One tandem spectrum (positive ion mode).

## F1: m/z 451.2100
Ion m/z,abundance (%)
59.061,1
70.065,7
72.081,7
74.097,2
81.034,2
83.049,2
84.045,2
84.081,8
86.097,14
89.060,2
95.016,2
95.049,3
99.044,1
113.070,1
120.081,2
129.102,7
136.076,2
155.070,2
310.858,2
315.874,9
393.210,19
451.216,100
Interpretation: Fragments with one fitting formula: 120.081 C8H10N+, 89.060 C4H9O2+, 86.097 C5H12N+, 84.081 C5H10N+, 84.045 C4H6NO+, 81.034 C5H5O+, 74.097 C4H12N+, 72.081 C4H10N+, 70.065 C4H8N+, 59.061 C2H7N2+. Elutes at 138 s.

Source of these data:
Acquired on: Q Exactive
Preparation in this study: Thermo Vanquish UHPLC coupled to Q Exactive, data-dependent acquisition, positive ionisation mode.
Sample metadata: method: Q Exactive, Vanquish, DDA, positive mode
Data set: cyclic peptide 94NPD2 - positive mode
Keywords: gnps
